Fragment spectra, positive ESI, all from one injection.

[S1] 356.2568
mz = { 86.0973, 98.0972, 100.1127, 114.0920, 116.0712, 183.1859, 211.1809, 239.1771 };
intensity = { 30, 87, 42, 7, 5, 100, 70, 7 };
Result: Best ion formula, uncertain: C18H34N3O4+. RT = 1485 s.
Annotated peaks: 239.1771 C13H23N2O2+ (loss of C5H11NO2); 211.1809 C12H23N2O+ (loss of C6H11NO3); 183.1859 C11H23N2+ (loss of C7H11NO4); 116.0712 C5H10NO2+; 114.0920 C6H12NO+; 100.1127 C6H14N+; 98.0972 C6H12N+; 86.0973 C5H12N+

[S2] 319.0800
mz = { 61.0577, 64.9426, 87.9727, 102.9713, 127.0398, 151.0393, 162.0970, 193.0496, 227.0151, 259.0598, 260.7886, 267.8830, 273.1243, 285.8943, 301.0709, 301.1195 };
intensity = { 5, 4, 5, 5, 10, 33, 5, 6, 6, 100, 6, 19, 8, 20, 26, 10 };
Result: Ranked ion formulas (unconfirmed): C9H20O10P+ (score 0.77, explains 42%); C11H20KO8+ (score 0.22, explains 47%). Top candidate: [M+H]+ of C9H19O10P. If C9H20O10P+: peaks explained: 301.0709 C9H18O9P+, 259.0598 C7H16O8P+, 151.0393 C8H7O3+, 127.0398 C6H7O3+. RT = 1415 s

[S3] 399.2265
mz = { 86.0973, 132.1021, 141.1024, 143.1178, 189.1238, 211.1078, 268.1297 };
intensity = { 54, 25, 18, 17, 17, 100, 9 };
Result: Fragments with one fitting formula: 86.0973 C5H12N+. Possible markers: 86.0973 (leucine or isoleucine immonium). Ranked ion formulas (unconfirmed): C18H31N4O6+ (score 0.12, explains 93%). RT = 1558 s

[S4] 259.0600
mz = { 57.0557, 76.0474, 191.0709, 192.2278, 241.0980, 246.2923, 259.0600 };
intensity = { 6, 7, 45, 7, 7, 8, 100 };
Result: Best ion formula, uncertain: C14H11O5+. This scan alone may not settle the call. RT = 1386 s

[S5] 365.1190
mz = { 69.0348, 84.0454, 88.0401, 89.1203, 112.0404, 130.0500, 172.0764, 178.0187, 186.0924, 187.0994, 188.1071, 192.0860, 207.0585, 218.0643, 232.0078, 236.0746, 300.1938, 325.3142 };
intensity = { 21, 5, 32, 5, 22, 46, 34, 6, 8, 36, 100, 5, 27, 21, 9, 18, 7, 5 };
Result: Best ion formula, uncertain: C17H21N2O5S+. RT = 1473 s.
Annotated peaks: 236.0746 C12H14NO2S+ (loss of C5H7NO3); 232.0078 C11H6NO3S+ (loss of C6H15NO2); 218.0643 C12H12NOS+ (loss of C5H9NO4); 207.0585 C10H11N2OS+ (loss of C7H10O4); 188.1071 C12H14NO+ (loss of C5H7NO4S); 187.0994 C12H13NO+•; 186.0924 C12H12NO+ (loss of C5H9NO4S); 172.0764 C11H10NO+ (loss of C6H11NO4S); 130.0500 C5H8NO3+; 112.0404 C5H6NO2+; 88.0401 C3H6NO2+; 84.0454 C4H6NO+

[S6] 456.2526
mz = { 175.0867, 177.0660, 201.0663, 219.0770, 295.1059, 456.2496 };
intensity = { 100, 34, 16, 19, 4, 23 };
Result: Best ion formula, uncertain: C25H34N3O5+. RT = 1510 s.
Annotated peaks: 456.2496 C25H34N3O5+ precursor; 219.0770 C11H11N2O3+; 201.0663 C11H9N2O2+; 177.0660 C9H9N2O2+; 175.0867 C10H11N2O+

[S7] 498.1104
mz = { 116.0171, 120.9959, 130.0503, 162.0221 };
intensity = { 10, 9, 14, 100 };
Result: Ranked ion formulas (unconfirmed): C21H24NO11S+ (score 0.54, explains 90%). Top candidate: [M+NH4]+ of C21H20O11S. If C21H24NO11S+: peaks explained: 162.0221 C5H8NO3S+, 120.9959 C3H5O3S+. RT = 1573 s

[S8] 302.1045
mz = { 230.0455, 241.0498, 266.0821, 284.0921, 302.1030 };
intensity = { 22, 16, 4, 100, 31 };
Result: Best ion formula, uncertain: C16H16NO5+. RT = 1469 s.
Annotated peaks: 302.1030 C16H16NO5+ precursor; 284.0921 C16H14NO4+ (loss of H2O); 266.0821 C16H12NO3+ (loss of 2 H2O); 241.0498 C14H9O4+ (loss of C2H7NO); 230.0455 C12H8NO4+ (loss of C4H8O)

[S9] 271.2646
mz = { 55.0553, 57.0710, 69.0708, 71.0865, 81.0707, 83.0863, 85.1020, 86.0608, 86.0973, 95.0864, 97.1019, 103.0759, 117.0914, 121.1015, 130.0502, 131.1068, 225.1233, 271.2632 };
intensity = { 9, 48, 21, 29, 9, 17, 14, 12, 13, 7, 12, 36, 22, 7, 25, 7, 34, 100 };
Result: Fragments with one fitting formula: 117.0914 C6H13O2+, 103.0759 C5H11O2+, 97.1019 C7H13+, 85.1020 C6H13+, 83.0863 C6H11+, 71.0865 C5H11+, 69.0708 C5H9+, 57.0710 C4H9+, 55.0553 C4H7+. RT = 1455 s

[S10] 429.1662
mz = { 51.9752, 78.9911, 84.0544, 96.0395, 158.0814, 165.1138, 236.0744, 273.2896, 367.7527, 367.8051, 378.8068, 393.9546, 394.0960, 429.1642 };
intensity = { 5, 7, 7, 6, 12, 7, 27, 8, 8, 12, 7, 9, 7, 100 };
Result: Best ion formula, uncertain: C20H26N2NaO7+. This ion alone may not settle the call. RT = 1515 s

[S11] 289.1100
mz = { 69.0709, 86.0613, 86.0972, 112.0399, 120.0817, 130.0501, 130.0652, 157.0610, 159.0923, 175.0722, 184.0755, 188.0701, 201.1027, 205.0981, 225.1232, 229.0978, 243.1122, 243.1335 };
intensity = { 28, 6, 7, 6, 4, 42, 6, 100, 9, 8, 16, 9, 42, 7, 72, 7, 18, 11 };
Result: Fragments with one fitting formula: 159.0923 C10H11N2+, 130.0652 C9H8N+, 86.0972 C5H12N+, 69.0709 C5H9+. RT = 1415 s

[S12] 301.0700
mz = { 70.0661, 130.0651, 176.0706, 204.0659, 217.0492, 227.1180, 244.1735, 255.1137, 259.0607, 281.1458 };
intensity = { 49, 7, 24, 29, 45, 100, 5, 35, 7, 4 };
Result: Fragments with one fitting formula: 130.0651 C9H8N+, 70.0661 C4H8N+. Possible markers: 70.0661 (proline immonium). RT = 1432 s

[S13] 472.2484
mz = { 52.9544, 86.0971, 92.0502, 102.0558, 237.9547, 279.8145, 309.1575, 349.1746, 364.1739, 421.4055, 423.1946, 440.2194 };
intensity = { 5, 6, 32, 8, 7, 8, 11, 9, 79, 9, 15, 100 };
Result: Losses from the precursor: CH4O to 440.2194. Fragments with one fitting formula: 102.0558 C4H8NO2+, 92.0502 C6H6N+, 86.0971 C5H12N+. RT = 1579 s

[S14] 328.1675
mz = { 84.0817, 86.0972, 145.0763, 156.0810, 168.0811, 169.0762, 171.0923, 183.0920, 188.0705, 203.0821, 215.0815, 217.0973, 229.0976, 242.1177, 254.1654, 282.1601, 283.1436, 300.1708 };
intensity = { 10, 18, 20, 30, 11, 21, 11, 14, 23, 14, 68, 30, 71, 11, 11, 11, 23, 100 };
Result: Reads as calcium adduct ion (CaC12H29N2O4Na+). RT = 1568 s

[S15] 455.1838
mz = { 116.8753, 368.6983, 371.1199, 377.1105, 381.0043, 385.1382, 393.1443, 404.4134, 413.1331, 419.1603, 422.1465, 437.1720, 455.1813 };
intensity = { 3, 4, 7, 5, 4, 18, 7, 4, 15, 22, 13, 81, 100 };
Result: Losses from the precursor: H2O to 437.1720, 2 H2O to 419.1603. Ranked ion formulas (unconfirmed): C22H28N2NaO7+ (score 0.15, explains 74%). RT = 1387 s

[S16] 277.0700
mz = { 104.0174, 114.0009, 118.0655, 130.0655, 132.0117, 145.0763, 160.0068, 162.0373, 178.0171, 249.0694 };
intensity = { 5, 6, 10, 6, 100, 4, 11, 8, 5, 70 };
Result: Fragments with one fitting formula: 130.0655 C9H8N+, 118.0655 C8H8N+. RT = 1423 s

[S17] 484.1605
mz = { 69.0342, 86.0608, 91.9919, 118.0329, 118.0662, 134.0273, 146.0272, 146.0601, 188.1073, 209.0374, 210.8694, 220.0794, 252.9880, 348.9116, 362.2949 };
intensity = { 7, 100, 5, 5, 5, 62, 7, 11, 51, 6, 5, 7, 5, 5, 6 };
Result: Fragments with one fitting formula: 118.0662 C8H8N+, 86.0608 C4H8NO+, 69.0342 C4H5O+. RT = 1519 s

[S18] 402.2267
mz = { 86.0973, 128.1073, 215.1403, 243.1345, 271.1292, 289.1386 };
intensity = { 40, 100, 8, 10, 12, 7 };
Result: Best ion formula, uncertain: C18H32N3O7+. RT = 1440 s.
Annotated peaks: 289.1386 C12H21N2O6+ (loss of C6H11NO); 271.1292 C12H19N2O5+ (loss of C6H13NO2); 243.1345 C11H19N2O4+ (loss of C7H13NO3); 215.1403 C10H19N2O3+ (loss of C8H13NO4); 128.1073 C7H14NO+; 86.0973 C5H12N+

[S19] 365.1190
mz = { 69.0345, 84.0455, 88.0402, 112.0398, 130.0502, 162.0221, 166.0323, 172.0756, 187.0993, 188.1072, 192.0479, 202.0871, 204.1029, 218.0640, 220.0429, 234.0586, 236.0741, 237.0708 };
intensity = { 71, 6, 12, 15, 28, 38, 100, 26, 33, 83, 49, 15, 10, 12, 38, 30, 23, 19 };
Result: Best ion formula, uncertain: C17H21N2O5S+. Likely class: Carboxylic acids and derivatives. RT = 1418 s.
Annotated peaks: 237.0708 C11H13N2O2S+ (loss of C6H8O3); 236.0741 C12H14NO2S+ (loss of C5H7NO3); 234.0586 C12H12NO2S+ (loss of C5H9NO3); 220.0429 C11H10NO2S+ (loss of C6H11NO3); 218.0640 C12H12NOS+ (loss of C5H9NO4); 204.1029 C12H14NO2+ (loss of C5H7NO3S); 202.0871 C12H12NO2+ (loss of C5H9NO3S); 192.0479 C10H10NOS+ (loss of C7H11NO4); 188.1072 C12H14NO+ (loss of C5H7NO4S); 187.0993 C12H13NO+•; 172.0756 C11H10NO+ (loss of C6H11NO4S); 166.0323 C8H8NOS+ (loss of C9H13NO4); 162.0221 C5H8NO3S+; 130.0502 C5H8NO3+; 112.0398 C5H6NO2+; 88.0402 C3H6NO2+; 84.0455 C4H6NO+; 69.0345 C4H5O+

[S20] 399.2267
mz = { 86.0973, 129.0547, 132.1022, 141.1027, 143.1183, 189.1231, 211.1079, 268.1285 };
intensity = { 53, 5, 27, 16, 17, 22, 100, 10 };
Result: Fragments with one fitting formula: 86.0973 C5H12N+. Possible markers: 86.0973 (leucine or isoleucine immonium). Ranked ion formulas (unconfirmed): C18H31N4O6+ (score 0.11, explains 92%). RT = 1479 s

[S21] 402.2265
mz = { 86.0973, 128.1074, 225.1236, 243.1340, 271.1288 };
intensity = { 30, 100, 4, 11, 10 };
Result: Best ion formula, uncertain: C18H32N3O7+. RT = 1475 s.
Annotated peaks: 271.1288 C12H19N2O5+ (loss of C6H13NO2); 243.1340 C11H19N2O4+ (loss of C7H13NO3); 225.1236 C11H17N2O3+ (loss of C7H15NO4); 128.1074 C7H14NO+; 86.0973 C5H12N+

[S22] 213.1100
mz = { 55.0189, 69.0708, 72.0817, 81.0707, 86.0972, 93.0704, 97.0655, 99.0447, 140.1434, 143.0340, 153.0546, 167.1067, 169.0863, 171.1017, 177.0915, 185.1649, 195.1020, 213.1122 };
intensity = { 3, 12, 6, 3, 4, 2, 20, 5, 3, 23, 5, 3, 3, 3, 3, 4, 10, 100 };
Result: Fragments with one fitting formula: 69.0708 C5H9+. RT = 1402 s

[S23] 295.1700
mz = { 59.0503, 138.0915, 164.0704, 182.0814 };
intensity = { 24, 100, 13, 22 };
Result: Fragments with one fitting formula: 59.0503 C3H7O+. Ranked ion formulas (unconfirmed): C12H27N2O4S+ (score 0.08, explains 69%). RT = 1470 s

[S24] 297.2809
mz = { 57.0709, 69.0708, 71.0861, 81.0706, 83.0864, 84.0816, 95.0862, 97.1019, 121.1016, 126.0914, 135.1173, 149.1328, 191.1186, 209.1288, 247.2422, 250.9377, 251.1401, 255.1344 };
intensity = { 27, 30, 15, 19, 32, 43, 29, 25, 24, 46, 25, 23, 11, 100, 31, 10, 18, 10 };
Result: Fragments with one fitting formula: 97.1019 C7H13+, 95.0862 C7H11+, 84.0816 C5H10N+, 83.0864 C6H11+, 81.0706 C6H9+, 71.0861 C5H11+, 69.0708 C5H9+, 57.0709 C4H9+. Possible markers: 84.0816 (lysine or pipecolate immonium). RT = 1499 s

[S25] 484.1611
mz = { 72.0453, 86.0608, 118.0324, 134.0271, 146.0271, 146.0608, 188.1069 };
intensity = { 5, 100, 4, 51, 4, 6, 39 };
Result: Fragments with one fitting formula: 86.0608 C4H8NO+, 72.0453 C3H6NO+. RT = 1484 s

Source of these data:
Species: Streptomyces coelicolor
MS platform: Diones UltiMate 3000
Preparation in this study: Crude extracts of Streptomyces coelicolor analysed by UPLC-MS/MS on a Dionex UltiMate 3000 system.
Data set: Streptomyces data August 2019
